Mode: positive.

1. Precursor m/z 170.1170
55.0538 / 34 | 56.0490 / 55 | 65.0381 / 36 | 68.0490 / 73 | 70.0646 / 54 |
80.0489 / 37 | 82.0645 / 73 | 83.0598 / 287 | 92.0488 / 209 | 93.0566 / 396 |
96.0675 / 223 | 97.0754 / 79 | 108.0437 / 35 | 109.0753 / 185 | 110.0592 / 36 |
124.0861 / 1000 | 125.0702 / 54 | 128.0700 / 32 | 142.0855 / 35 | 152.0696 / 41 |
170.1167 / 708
Likely formula C9H15NO2 ([M+H]+, ion C9H16NO2+). RT 1.2 min.

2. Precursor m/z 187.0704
55.0538 / 47 (C4H7+) | 56.0490 / 82 (C3H6N+) | 56.9643 / 12 | 70.0644 / 37 (C4H8N+) | 74.0231 / 27 (C2H4NO2+) |
81.0331 / 20 (C5H5O+) | 82.0644 / 112 (C5H8N+) | 83.0596 / 42 (C4H7N2+) | 84.0436 / 17 (C4H6NO+) | 85.0275 / 13 (C4H5O2+) |
85.0752 / 31 (C4H9N2+) | 88.0215 / 18 | 97.0752 / 158 (C5H9N2+) | 99.0910 / 30 (C5H11N2+) | 100.0749 / 22 (C5H10NO+) |
102.0542 / 55 (C4H8NO2+) | 105.0688 / 17 | 119.0177 / 14 | 123.0907 / 23 | 128.0696 / 79 (C6H10NO2+) |
130.0489 / 67 (C5H8NO3+) | 131.0826 / 25 | 141.0665 / 13 | 141.1011 / 80 | 142.0728 / 94 |
142.0845 / 21 | 170.0802 / 31 | 187.0704 / 1000 (C7H11N2O4+ (precursor))
Composition C7H11N2O4+; not identified further. Class: Carboxylic acids and derivatives. This scan alone may not settle the call. (p = 0.93). RT 1.2 min.

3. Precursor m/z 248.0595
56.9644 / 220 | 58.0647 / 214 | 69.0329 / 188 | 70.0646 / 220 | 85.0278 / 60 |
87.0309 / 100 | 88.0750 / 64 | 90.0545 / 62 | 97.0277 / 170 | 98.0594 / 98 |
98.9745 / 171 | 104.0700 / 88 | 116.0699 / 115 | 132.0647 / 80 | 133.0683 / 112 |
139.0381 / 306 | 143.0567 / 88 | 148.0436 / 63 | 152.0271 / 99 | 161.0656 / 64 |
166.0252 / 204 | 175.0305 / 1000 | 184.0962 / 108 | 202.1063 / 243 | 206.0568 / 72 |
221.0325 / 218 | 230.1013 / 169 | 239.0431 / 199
By mass alone: 139.0381 C7H7O3+, 132.0647 C5H10NO3+, 116.0699 C5H10NO2+, 104.0700 C4H10NO2+, 98.0594 C5H8NO+, 97.0277 C5H5O2+, 90.0545 C3H8NO2+, 88.0750 C4H10NO+, 85.0278 C4H5O2+, 70.0646 C4H8N+, 69.0329 C4H5O+, 58.0647 C3H8N+. Formula: undetermined. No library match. RT 1.2 min.

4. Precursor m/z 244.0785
60.0803 / 134 (C3H10N+) | 70.0646 / 1000 (C4H8N+) | 84.0802 / 156 (C5H10N+) | 116.9865 / 88 | 126.0236 / 267 |
130.0854 / 122 (C6H12NO2+) | 141.0471 / 687 | 147.1124 / 98 | 200.1203 / 74 | 220.1484 / 60 |
226.0669 / 161 (C8H13NNaO5+) | 230.0004 / 136 | 244.0779 / 471 (C8H15NNaO6+ (precursor))
Tentative composition C8H15NNaO6+. The call may need more than this one scan. (p = 0.75). RT 1.3 min.
Chance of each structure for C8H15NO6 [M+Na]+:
N-acetylglucosamine, CC(=O)NC1C(O)OC(CO)C(O)C1O: 0.23
N-Acetyl-D-Mannosamine, CC(=O)NC(C=O)C(O)C(O)C(O)CO: 0.05
CN(C=O)C1C(O)OC(CO)C(O)C1O: 0.03
other: 0.69

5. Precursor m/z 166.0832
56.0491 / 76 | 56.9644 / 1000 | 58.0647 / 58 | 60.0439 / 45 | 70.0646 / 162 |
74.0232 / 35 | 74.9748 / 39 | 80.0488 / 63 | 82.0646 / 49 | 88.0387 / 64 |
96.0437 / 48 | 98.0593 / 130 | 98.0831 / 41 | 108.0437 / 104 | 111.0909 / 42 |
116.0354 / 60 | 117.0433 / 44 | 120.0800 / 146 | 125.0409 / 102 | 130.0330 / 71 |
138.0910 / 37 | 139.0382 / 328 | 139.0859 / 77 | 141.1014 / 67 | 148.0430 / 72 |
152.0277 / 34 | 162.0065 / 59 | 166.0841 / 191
Composition C7H13NNaO2+; not identified further. This ion alone may not settle the call. Much of the strong signal is not assigned to this ion. RT 1.3 min.

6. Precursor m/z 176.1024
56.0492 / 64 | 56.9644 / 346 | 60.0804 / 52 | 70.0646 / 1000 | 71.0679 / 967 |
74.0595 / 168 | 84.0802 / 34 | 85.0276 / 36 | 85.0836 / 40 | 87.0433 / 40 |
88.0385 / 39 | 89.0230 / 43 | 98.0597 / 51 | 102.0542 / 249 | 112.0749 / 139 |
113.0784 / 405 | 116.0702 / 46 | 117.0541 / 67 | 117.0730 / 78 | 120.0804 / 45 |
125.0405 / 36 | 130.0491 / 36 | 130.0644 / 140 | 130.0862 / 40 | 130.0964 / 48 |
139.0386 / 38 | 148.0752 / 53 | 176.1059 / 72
Composition C6H14N3O3+; not identified further. RT 1.3 min.

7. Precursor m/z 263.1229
55.0539 / 188 (C4H7+) | 56.0491 / 271 (C3H6N+) | 57.0695 / 186 (C4H9+) | 67.0537 / 674 (C5H7+) | 69.0694 / 171 (C5H9+) |
71.0850 / 134 (C5H11+) | 79.0536 / 163 (C6H7+) | 81.0693 / 923 (C6H9+) | 83.0850 / 131 (C6H11+) | 91.0534 / 204 (C7H7+) |
93.0691 / 303 (C7H9+) | 95.0849 / 747 (C7H11+) | 97.0644 / 89 (C6H9O+) | 102.0542 / 135 (C4H8NO2+) | 105.0692 / 141 (C8H9+) |
107.0848 / 223 (C8H11+) | 109.1004 / 401 (C8H13+) | 119.0848 / 180 (C9H11+) | 121.1005 / 197 (C9H13+) | 123.1160 / 214 (C9H15+) |
130.0491 / 1000 (C5H8NO3+) | 130.0855 / 270 (C6H12NO2+) | 133.1006 / 226 | 135.1163 / 110 | 147.1158 / 143 |
161.1317 / 104 | 175.1473 / 114 | 245.2254 / 221
Tentative composition C10H19N2O6+. The call may need more than this one scan. (p = 0.75). RT 1.3 min.
Chance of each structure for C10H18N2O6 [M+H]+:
COCCC(NC(=O)CCC(N)C(=O)O)C(=O)O (in silico): 0.15
other: 0.85

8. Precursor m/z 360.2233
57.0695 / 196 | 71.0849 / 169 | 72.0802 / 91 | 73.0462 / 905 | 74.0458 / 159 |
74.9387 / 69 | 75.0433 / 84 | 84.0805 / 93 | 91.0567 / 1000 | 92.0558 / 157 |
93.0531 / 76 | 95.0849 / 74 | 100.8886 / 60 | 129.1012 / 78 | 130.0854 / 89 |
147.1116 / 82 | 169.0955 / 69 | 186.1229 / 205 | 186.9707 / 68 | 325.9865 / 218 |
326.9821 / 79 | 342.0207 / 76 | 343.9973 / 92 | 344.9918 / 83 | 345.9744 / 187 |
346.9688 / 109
By mass alone: 169.0955 C8H13N2O2+, 147.1116 C6H15N2O2+, 130.0854 C6H12NO2+, 129.1012 C6H13N2O+, 95.0849 C7H11+, 84.0805 C5H10N+, 75.0433 C3H7O2+, 72.0802 C4H10N+, 71.0849 C5H11+, 57.0695 C4H9+. Formula: undetermined. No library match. RT 1.3 min.

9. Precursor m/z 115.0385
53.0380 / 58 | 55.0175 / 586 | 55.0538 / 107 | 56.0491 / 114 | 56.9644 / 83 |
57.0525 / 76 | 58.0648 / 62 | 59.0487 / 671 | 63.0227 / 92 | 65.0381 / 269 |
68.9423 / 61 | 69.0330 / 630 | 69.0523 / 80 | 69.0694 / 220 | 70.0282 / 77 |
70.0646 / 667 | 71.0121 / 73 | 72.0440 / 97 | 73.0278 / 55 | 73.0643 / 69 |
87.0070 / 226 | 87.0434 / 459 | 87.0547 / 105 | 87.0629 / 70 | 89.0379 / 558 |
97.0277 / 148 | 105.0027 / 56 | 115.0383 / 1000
Losses from the precursor: CO to 87.0434, C2H4 to 87.0070, CH2O2 to 69.0330, C2H4O2 to 55.0175. By mass alone: 97.0277 C5H5O2+, 87.0434 C4H7O2+, 87.0070 C3H3O3+, 73.0278 C3H5O2+, 71.0121 C3H3O2+, 70.0282 C3H4NO+, 69.0330 C4H5O+, 65.0381 C5H5+, 63.0227 C5H3+, 59.0487 C3H7O+, 55.0538 C4H7+, 55.0175 C3H3O+, 53.0380 C4H5+. Formula: undetermined. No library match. RT 1.4 min.

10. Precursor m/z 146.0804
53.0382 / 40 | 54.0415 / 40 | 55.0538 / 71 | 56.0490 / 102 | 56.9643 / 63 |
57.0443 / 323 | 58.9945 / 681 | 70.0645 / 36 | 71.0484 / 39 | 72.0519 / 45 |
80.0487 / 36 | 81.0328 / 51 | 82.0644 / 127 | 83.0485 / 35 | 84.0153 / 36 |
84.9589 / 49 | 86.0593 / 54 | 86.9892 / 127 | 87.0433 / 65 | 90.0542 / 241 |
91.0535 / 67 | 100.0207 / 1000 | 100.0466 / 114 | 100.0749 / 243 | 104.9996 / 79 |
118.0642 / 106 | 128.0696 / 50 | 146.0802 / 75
Tentative composition C6H12NO3+. Much of the strong signal is not assigned to this ion. RT 1.4 min.

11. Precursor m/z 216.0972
56.0490 / 180 (C3H6N+) | 56.9644 / 143 | 57.0332 / 61 (C3H5O+) | 67.0538 / 68 (C5H7+) | 68.0493 / 65 (C4H6N+) |
70.0646 / 370 (C4H8N+) | 70.0684 / 69 | 71.0485 / 273 (C4H7O+) | 72.0803 / 103 (C4H10N+) | 74.0594 / 767 (C3H8NO+) |
81.0329 / 119 (C5H5O+) | 84.0801 / 183 (C5H10N+) | 84.9592 / 97 | 87.0546 / 344 (C3H7N2O+) | 90.0543 / 78 (C3H8NO2+) |
91.0530 / 75 (C7H7+) | 110.0593 / 96 (C6H8NO+) | 115.0494 / 85 (C4H7N2O2+) | 126.0905 / 768 (C7H12NO+) | 129.0538 / 88 (C6H9O3+) |
154.0857 / 88 | 170.0943 / 142 | 174.0071 / 64 | 179.7875 / 65 | 188.1037 / 76 |
198.1115 / 1000 | 216.0970 / 632 (C8H14N3O4+ (precursor))
Composition C8H14N3O4+; not identified further. (p = 0.99). RT 1.5 min.

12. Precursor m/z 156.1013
55.0540 / 104 (C4H7+) | 56.0491 / 171 (C3H6N+) | 56.9644 / 1000 | 69.0329 / 186 (C4H5O+) | 70.0283 / 292 (C3H4NO+) |
70.0646 / 359 (C4H8N+) | 82.0645 / 594 (C5H8N+) | 83.0597 / 157 | 84.0802 / 539 (C5H10N+) | 84.9594 / 74 |
86.0591 / 101 (C4H8NO+) | 87.0434 / 107 (C4H7O2+) | 91.0535 / 272 (C7H7+) | 93.0440 / 142 | 95.0599 / 84 |
96.0440 / 100 (C5H6NO+) | 100.0748 / 75 (C5H10NO+) | 110.0595 / 325 (C6H8NO+) | 110.0705 / 674 | 110.0956 / 193 (C7H12N+) |
114.0542 / 84 (C5H8NO2+) | 126.0905 / 76 (C7H12NO+) | 128.0699 / 234 (C6H10NO2+) | 130.0856 / 71 (C6H12NO2+) | 136.0747 / 97 |
138.0906 / 328 (C8H12NO+) | 141.0694 / 89 | 156.1012 / 727 (C8H14NO2+ (precursor))
Composition C8H14NO2+; not identified further. (p = 0.99). RT 1.5 min.

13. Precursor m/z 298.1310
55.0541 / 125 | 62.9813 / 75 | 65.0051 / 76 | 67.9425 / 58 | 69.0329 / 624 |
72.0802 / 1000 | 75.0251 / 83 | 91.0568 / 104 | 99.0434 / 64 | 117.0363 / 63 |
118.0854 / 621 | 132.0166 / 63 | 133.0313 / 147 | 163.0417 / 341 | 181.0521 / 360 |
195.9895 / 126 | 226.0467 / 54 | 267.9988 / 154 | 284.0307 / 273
Formula candidates: C11H24NO6S+ 0.85. Top candidate: [M+H]+ of C11H23NO6S. Assuming C11H24NO6S+: fragments: 181.0521 C6H13O4S+, 163.0417 C6H11O3S+, 133.0313 C5H9O2S+, 118.0854 C5H12NO2+, 117.0363 C5H9OS+, 99.0434 C5H7O2+, 91.0568 C4H11S+, 75.0251 C3H7S+, 72.0802 C4H10N+, 69.0329 C4H5O+, 65.0051 CH5OS+, 55.0541 C4H7+. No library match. RT 1.6 min.

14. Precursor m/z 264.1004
56.0491 / 1000 (C3H6N+) | 56.9644 / 57 | 61.0102 / 450 (C2H5S+) | 67.0539 / 103 (C5H7+) | 69.0693 / 58 (C5H9+) |
74.0595 / 130 (C3H8NO+) | 81.0695 / 123 (C6H9+) | 82.0648 / 89 (C5H8N+) | 82.0726 / 56 | 87.0546 / 180 (C3H7N2O+) |
95.0849 / 104 (C7H11+) | 96.0883 / 80 | 98.9750 / 64 (H3O4S+) | 104.0521 / 966 (C4H10NS+) | 109.1009 / 73 (C8H13+) |
133.0600 / 567 (C4H9N2O3+) | 179.0898 / 60
Likely formula C9H17N3O4S ([M+H]+, ion C9H18N3O4S+). Class: Carboxylic acids and derivatives. (p = 0.88). RT 1.6 min.
Chance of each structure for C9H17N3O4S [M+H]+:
methionylasparagine, CSCCC(N)C(=O)NC(CC(N)=O)C(=O)O: 0.19
Met-Gly-Gly, CSCCC(N)C(=O)NCC(=O)NCC(=O)O: 0.04
other: 0.77

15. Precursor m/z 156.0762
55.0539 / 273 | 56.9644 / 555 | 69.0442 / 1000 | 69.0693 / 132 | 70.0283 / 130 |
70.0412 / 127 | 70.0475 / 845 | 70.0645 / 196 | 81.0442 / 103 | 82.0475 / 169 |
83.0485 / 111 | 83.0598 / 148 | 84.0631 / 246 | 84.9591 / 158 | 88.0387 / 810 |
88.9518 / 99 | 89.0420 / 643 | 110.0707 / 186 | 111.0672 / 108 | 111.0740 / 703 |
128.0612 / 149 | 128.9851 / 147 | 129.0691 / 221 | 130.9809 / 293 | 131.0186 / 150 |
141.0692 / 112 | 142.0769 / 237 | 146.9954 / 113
Likely formula C6H9N3O2 ([M+H]+, ion C6H10N3O2+). Much of the strong signal is not assigned to this ion. RT 1.7 min.

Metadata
Sample origin: Homo sapiens
Acquired on: Orbitrap Fusion Lumos
Study design: Reference plasma materials (RM 8231 Frozen Human Plasma Suite and SRM 1950) were analysed by LC-MS metabolomics for quality assurance. The suite has several plasma materials measured in replicate, with experimental blanks.
Preparation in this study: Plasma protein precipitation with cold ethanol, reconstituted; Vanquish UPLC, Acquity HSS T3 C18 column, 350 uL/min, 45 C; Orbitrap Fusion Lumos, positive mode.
Material: plasma (NIST RM 8231 suite)
Group: suite 3 material C
Extract: cold ethanol protein precipitation
Method: C18 HSS T3, positive mode
Study: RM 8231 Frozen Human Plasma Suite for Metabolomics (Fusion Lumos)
